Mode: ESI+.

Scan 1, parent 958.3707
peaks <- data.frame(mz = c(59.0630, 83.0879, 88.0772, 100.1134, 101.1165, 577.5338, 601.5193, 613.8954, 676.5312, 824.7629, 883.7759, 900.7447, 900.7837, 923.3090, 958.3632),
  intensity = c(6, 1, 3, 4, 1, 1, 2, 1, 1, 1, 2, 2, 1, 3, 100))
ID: Fragments with one fitting formula: 100.1134 C6H14N+, 88.0772 C4H10NO+. No formula scored well. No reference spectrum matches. It comes off at 10.5 min.

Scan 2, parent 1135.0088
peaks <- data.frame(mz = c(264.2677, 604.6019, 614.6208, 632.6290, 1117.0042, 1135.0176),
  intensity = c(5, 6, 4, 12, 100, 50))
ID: Neutral losses: H2O to 1117.0042. Best ion formula, uncertain: C70H134NO9+. The selected precursor is its M+2 isotope peak. It comes off at 10.8 min.

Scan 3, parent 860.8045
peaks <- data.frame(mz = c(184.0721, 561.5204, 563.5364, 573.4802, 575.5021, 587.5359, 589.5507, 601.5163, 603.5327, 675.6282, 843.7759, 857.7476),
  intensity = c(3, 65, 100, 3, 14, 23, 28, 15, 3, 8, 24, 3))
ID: Ion formula C55H106NO5+; adduct and structure open. This scan alone may not settle the call. It comes off at 10.8 min.

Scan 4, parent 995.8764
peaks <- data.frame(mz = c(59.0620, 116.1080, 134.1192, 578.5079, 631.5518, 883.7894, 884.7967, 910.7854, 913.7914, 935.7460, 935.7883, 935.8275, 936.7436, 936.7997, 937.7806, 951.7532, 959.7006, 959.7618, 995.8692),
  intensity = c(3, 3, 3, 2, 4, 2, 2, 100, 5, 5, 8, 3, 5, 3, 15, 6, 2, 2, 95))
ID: Best ion formula, uncertain: C63H115N2O6+. Another ion of the same compound would help confirm this. It comes off at 10.8 min.

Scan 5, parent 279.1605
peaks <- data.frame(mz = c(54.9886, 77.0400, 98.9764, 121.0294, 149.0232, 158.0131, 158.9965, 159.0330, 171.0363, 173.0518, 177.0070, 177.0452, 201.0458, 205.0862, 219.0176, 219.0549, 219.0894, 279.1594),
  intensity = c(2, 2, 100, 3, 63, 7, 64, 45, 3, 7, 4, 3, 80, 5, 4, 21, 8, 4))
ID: Likely calcium adduct ion: CaC13H28O2Na+. It comes off at 11.6 min.

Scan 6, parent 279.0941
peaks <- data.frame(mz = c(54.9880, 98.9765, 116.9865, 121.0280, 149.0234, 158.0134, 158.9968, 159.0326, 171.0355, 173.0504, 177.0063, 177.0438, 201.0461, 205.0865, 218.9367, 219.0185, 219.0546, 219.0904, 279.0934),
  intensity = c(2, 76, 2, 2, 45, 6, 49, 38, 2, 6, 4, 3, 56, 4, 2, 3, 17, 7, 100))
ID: Ion formula C18H16OP+; adduct and structure open. Some main peaks are unassigned, so the spectrum may be mixed. It comes off at 11.8 min.

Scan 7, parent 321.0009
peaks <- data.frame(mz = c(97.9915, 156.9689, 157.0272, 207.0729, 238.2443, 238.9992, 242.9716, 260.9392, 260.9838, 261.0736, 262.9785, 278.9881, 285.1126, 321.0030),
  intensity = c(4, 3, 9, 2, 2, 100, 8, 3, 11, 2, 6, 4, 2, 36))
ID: Formula candidates: C9H9N2O9S+ (55% of fragment height); C7H14O10PS+ (61% of fragment height). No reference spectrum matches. It comes off at 11.9 min.

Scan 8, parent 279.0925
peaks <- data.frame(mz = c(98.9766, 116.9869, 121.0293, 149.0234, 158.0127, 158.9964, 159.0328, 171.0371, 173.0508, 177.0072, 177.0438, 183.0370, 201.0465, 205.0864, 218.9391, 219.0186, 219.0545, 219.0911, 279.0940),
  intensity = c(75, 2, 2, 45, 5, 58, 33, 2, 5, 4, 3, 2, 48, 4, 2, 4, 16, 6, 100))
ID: Neutral losses: C6H6 to 201.0465. Ion formula C18H16OP+; adduct and structure open. Some main peaks are unassigned, so the spectrum may be mixed. It comes off at 12.2 min.

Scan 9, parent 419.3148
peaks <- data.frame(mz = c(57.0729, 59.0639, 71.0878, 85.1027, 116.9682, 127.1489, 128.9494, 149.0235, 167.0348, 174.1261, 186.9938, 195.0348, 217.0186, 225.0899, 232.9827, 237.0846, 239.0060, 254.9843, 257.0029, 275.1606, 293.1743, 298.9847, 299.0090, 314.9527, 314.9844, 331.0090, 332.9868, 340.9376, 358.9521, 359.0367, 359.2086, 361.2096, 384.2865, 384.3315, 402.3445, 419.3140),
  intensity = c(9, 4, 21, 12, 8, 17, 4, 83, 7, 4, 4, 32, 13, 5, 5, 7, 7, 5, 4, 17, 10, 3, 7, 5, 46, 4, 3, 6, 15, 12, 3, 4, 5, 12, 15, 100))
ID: Peaks explained: 293.1743 C17H25O4+, 149.0235 C8H5O3+, 127.1489 C9H19+. Likely Diisononyl phthalate, CC(C)CCCCCCOC(=O)c1ccccc1C(=O)OCCCCCCC(C)C or a close isomer (C26H42O4, [M+H]+). It comes off at 12.4 min.

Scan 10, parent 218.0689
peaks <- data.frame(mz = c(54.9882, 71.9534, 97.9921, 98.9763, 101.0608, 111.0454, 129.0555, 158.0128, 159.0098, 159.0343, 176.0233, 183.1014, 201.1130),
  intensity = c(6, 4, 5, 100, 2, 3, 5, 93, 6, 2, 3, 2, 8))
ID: Likely calcium adduct ion: CaC7H16NO4+. It comes off at 13.3 min.

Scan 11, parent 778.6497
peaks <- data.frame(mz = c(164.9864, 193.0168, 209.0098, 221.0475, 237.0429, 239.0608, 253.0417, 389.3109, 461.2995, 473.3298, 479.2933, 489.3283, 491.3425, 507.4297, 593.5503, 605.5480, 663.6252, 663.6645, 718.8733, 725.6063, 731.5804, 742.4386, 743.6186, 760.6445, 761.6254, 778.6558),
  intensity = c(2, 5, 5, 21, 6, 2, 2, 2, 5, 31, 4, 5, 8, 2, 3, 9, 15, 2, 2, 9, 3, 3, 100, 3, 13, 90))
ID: Neutral losses: NH3 to 761.6254, H2O + NH3 to 743.6186. No formula scored well. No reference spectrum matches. It comes off at 13.3 min.

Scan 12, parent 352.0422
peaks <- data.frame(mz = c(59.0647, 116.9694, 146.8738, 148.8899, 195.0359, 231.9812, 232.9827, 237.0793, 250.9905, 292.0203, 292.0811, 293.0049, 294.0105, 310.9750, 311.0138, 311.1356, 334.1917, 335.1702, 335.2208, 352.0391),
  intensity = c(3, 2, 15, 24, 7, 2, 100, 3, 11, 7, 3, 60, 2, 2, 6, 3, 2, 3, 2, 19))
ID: Formula candidates: C14H14N3O4S2+ (59% of fragment height). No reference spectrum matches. It comes off at 14.1 min.

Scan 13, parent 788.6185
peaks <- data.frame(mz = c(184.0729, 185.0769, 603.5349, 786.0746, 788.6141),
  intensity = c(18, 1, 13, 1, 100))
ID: Peaks explained: 603.5349 C39H71O4+, 184.0729 C5H15NO4P+. Probably PC 36:1, C44H86NO8P, as [M+H]+. It comes off at 14.2 min.

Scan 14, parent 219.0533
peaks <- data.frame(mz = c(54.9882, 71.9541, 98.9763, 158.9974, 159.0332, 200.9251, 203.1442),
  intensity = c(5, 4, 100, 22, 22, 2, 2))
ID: Likely metal adduct ion. It comes off at 14.6 min.

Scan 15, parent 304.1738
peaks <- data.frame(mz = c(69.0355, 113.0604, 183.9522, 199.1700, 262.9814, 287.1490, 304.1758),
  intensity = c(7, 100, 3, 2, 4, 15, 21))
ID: Neutral losses: NH3 to 287.1490. [M+NH4]+ of C14H22O6; a weak lead is C=C(C)C(=O)OCCOCCOCCOC(=O)C(=C)C or something close to it. Class: Carboxylic acids and derivatives. It comes off at 15.4 min.
Chance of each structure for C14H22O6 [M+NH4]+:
  0.47 C=C(C)C(=O)OCCOCCOCCOC(=O)C(=C)C
  0.53 other

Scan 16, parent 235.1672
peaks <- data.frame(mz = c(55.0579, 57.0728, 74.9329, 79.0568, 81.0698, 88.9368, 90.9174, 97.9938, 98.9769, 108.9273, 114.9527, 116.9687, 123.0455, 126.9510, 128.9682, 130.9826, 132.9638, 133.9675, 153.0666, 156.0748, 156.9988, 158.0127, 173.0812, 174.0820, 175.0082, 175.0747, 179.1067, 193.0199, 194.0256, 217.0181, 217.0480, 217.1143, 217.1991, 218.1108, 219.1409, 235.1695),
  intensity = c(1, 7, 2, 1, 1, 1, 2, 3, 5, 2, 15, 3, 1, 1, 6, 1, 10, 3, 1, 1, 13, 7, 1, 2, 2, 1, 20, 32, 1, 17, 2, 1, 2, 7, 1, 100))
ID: Neutral losses: C4H8 to 179.1067. Likely formula C15H22O2 ([M+H]+, ion C15H23O2+). It comes off at 15.5 min.

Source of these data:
Organism or sample type: Mus musculus
Material: sciatic nerve
Strain: BL6 (C57BL/6J)
Method: QTOF positive mode
Treatment: control diet
Time: 36 weeks of age
Genotype: db/+ heterozygote
Project: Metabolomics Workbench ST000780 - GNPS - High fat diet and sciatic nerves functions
